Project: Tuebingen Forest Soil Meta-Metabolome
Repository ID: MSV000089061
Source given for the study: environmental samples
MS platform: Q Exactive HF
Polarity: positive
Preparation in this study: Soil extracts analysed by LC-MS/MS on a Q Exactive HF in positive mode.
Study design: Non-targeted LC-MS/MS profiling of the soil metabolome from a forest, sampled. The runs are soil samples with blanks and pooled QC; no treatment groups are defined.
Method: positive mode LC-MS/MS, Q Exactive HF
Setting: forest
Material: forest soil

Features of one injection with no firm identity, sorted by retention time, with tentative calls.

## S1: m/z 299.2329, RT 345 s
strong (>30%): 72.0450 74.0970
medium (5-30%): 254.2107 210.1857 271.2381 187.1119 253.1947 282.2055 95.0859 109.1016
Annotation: Ion formula probably C16H31N2O3+. Confidence 0.77.
Peak assignments: 271.2381 C15H31N2O2+ (CO lost); 210.1857 C13H24NO+ (C3H7NO2 lost); 109.1016 C8H13+ (C8H18N2O3 lost); 95.0859 C7H11+; 74.0970 C4H12N+; 72.0450 C3H6NO+

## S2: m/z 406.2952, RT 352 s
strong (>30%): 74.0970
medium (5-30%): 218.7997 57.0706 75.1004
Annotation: Ion formula probably C24H40NO4+. Confidence 0.61.
Peak assignments: 74.0970 C4H12N+; 57.0706 C4H9+

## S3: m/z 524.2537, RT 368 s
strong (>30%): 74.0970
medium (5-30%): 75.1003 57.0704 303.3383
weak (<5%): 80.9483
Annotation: Fragments with one fitting formula: 74.0970 C4H12N+, 57.0704 C4H9+. Tentative formulas, best first: C32H34N3O4+, score 0.12. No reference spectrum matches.

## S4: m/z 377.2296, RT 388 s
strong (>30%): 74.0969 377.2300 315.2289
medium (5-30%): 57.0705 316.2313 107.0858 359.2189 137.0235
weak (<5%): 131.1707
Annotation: Ion formula probably C20H34NaO5+.

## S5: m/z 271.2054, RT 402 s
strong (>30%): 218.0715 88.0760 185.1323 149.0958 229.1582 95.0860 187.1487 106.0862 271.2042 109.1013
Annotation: Precursor loses C3H6 to 229.1582. Fragments with one fitting formula: 109.1013 C8H13+, 95.0860 C7H11+. No formula scored well. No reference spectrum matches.

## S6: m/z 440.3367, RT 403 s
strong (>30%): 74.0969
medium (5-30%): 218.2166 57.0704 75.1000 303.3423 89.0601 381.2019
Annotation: Ion formula probably C25H46NO5+. Confidence 0.74.
Structure candidates, most likely first: octadecyl 3,4,5-trihydroxybenzoate, CCCCCCCCCCCCCCCCCCOC(=O)c1cc(O)c(O)c(O)c1 as [M+NH4]+ (7%); Panclicin C, CCCCCCCC(CC1OC(=O)C1CCCCCCCC(C)C)OC(=O)CNC=O as [M+H]+ (5%); not listed (88%)
Peak assignments: 74.0969 C4H12N+; 57.0704 C4H9+

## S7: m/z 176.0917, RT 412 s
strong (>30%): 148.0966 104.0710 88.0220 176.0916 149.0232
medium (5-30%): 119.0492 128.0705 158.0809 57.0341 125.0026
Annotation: Likely formula C7H13NO4 ([M+H]+, ion C7H14NO4+). Confidence 0.90.
Structure candidates for C7H13NO4 [M+H]+, most likely first: Calistegin B2, OC1C2CCC(O)(N2)C(O)C1O (10%); not listed (90%)
Peak assignments: 176.0916 precursor; 158.0809 C7H12NO3+ (H2O lost); 148.0966 C6H14NO3+ (CO lost); 128.0705 C6H10NO2+ (CH4O2 lost); 104.0710 C4H10NO2+ (C3H4O2 lost); 57.0341 C3H5O+ (C4H9NO3 lost)

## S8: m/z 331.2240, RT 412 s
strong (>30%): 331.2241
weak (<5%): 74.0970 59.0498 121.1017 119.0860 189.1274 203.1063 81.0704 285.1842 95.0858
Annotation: Ion formula probably C19H32NaO3+. This ion alone may not settle the call. Confidence 0.73.
Peak assignments: 331.2241 precursor; 189.1274 C13H17O+ (C6H15NaO2 lost); 121.1017 C9H13+; 119.0860 C9H11+; 95.0858 C7H11+; 81.0704 C6H9+; 59.0498 C3H7O+

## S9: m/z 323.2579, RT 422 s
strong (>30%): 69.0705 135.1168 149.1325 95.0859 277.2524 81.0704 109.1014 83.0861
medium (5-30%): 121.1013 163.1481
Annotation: Likely formula C20H34O3 ([M+H]+, ion C20H35O3+). Confidence 0.87.
Structure candidates for C20H34O3 [M+H]+, most likely first: Imbricatolic Acid, C=C1CCC2C(C)(C(=O)O)CCCC2(C)C1CCC(C)CCO (13%); not listed (87%)
Peak assignments: 277.2524 C19H33O+ (CH2O2 lost); 163.1481 C12H19+ (C8H16O3 lost); 149.1325 C11H17+ (C9H18O3 lost); 135.1168 C10H15+ (C10H20O3 lost); 121.1013 C9H13+; 109.1014 C8H13+; 95.0859 C7H11+; 83.0861 C6H11+; 81.0704 C6H9+; 69.0705 C5H9+

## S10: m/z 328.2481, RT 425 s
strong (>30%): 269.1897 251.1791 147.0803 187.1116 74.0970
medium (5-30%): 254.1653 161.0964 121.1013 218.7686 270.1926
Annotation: Composition C18H34NO4+; not identified further. This ion alone may not settle the call. Much of the strong signal is not assigned to this ion.

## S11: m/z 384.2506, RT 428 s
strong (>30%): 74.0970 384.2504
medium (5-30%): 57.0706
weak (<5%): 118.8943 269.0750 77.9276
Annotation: Fragments with one fitting formula: 74.0970 C4H12N+. Tentative formulas, best first: C17H39NO6P+, score 0.12. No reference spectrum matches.

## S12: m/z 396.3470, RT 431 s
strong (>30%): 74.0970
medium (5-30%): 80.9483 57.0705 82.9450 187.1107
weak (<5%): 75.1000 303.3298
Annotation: Fragments with one fitting formula: 74.0970 C4H12N+. Tentative formulas, best first: C24H46NO3+, score 0.42. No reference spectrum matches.

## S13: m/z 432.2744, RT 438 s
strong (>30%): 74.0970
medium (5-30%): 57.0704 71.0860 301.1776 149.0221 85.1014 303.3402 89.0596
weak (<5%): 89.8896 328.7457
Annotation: Ion formula probably C25H38NO5+. This ion alone may not settle the call. Confidence 0.73.
Peak assignments: 85.1014 C6H13+; 71.0860 C5H11+; 57.0704 C4H9+

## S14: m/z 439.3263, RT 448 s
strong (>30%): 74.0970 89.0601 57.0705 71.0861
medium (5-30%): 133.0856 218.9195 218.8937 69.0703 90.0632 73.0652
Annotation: Ion formula probably C22H47O8+. Confidence 0.59.
Structure candidates for C22H46O8 [M+H]+, most likely first: CCCCCCCCOCCOCCOCCOCCOCCOCCOCCO (44%); not listed (56%)
Peak assignments: 133.0856 C6H13O3+; 89.0601 C4H9O2+; 73.0652 C4H9O+; 71.0861 C5H11+; 69.0703 C5H9+; 57.0705 C4H9+

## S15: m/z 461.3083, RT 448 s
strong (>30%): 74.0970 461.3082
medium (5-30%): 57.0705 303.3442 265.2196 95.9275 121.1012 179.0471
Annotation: Composition C22H46NaO8+; not identified further. This ion alone may not settle the call. Much of the strong signal is not assigned to this ion.

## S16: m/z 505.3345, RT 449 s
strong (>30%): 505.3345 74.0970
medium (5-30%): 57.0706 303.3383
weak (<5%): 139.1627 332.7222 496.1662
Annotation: Ion formula probably C30H47O6+. The selected precursor is its M+2 isotope peak.

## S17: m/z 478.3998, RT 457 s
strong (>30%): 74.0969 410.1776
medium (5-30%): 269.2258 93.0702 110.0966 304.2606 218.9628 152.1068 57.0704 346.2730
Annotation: Fragments with one fitting formula: 152.1068 C9H14NO+, 110.0966 C7H12N+, 93.0702 C7H9+, 74.0969 C4H12N+, 57.0704 C4H9+. No formula scored well. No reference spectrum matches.

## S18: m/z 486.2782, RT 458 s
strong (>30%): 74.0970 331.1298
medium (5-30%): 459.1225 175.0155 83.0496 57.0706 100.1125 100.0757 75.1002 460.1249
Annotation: Fragments with one fitting formula: 100.1125 C6H14N+, 100.0757 C5H10NO+, 83.0496 C5H7O+, 74.0970 C4H12N+. No formula scored well. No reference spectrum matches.

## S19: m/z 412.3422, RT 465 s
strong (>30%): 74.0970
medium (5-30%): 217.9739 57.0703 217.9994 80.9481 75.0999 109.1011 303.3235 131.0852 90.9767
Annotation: Composition C24H46NO4+; not identified further. A better scan would help confirm this. Confidence 0.94.
Peak assignments: 131.0852 C10H11+; 109.1011 C8H13+; 57.0703 C4H9+

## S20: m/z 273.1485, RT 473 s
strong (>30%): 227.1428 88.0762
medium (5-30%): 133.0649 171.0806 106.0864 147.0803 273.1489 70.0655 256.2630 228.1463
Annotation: Precursor loses CH2O2 to 227.1428. Fragments with one fitting formula: 147.0803 C10H11O+, 106.0864 C4H12NO2+, 88.0762 C4H10NO+, 70.0655 C4H8N+. No formula scored well. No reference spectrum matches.

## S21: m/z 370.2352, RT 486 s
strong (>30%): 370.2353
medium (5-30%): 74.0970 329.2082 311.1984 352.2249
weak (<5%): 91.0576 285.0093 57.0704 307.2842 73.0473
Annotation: Precursor loses H2O to 352.2249. Fragments with one fitting formula: 74.0970 C4H12N+, 57.0704 C4H9+. No formula scored well. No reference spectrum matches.

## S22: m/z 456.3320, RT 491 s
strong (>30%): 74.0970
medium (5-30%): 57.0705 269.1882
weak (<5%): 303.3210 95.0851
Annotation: Ion formula probably C25H46NO6+. This ion alone may not settle the call. Confidence 0.84.
Peak assignments: 95.0851 C7H11+; 74.0970 C4H12N+; 57.0705 C4H9+

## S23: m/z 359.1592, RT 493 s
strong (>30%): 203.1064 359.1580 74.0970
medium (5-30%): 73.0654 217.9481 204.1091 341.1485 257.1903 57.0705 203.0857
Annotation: Precursor loses H2O to 341.1485. Fragments with one fitting formula: 73.0654 C4H9O+. No formula scored well. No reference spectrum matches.

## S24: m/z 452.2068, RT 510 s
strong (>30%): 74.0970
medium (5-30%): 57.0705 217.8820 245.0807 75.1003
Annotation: Tentative formulas, best first: C26H30NO6+, score 0.78. If right, neutral C26H29NO6, [M+H]+. If C26H30NO6+: fragment formulas: 245.0807 C14H13O4+, 74.0970 C4H12N+, 57.0705 C4H9+. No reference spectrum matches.

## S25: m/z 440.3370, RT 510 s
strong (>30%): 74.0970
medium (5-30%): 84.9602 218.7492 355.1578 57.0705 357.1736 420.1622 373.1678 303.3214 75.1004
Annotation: Ion formula probably C25H46NO5+. Confidence 0.70.
Peak assignments: 57.0705 C4H9+

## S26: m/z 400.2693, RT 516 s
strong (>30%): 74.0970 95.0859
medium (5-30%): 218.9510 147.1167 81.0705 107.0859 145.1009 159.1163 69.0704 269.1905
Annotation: Ion formula probably C21H38NO6+. Confidence 0.74.
Peak assignments: 269.1905 C19H25O+ (C2H13NO5 lost); 159.1163 C12H15+; 147.1167 C11H15+; 145.1009 C11H13+; 107.0859 C8H11+; 95.0859 C7H11+; 81.0705 C6H9+; 74.0970 C4H12N+; 69.0704 C5H9+

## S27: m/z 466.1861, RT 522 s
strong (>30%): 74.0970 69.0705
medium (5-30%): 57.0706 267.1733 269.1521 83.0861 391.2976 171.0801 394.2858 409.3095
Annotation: Fragments with one fitting formula: 83.0861 C6H11+, 74.0970 C4H12N+. No formula scored well. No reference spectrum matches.

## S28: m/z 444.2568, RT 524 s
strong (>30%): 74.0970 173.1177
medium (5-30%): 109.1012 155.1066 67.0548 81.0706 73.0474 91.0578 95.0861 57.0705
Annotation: Fragments with one fitting formula: 173.1177 C9H17O3+, 155.1066 C9H15O2+, 109.1012 C8H13+, 95.0861 C7H11+, 74.0970 C4H12N+, 67.0548 C5H7+. Tentative formulas, best first: C26H38NO3S+, score 0.32. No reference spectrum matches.

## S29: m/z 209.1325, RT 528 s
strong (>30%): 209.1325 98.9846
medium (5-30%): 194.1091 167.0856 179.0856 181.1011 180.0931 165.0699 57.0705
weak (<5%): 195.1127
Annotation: Composition C16H17+; not identified further. Possibly formed in the source. Confidence 0.91.
Peak assignments: 209.1325 precursor; 194.1091 C15H14+•; 181.1011 C14H13+ (C2H4 lost); 180.0931 C14H12+•; 179.0856 C14H11+ (C2H6 lost); 167.0856 C13H11+ (C3H6 lost); 165.0699 C13H9+ (C3H8 lost); 57.0705 C4H9+ (C12H8 lost)

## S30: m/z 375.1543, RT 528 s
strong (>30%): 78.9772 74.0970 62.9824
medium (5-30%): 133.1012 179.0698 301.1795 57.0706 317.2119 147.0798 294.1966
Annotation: Fragments with one fitting formula: 133.1012 C10H13+, 74.0970 C4H12N+. No formula scored well. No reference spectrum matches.
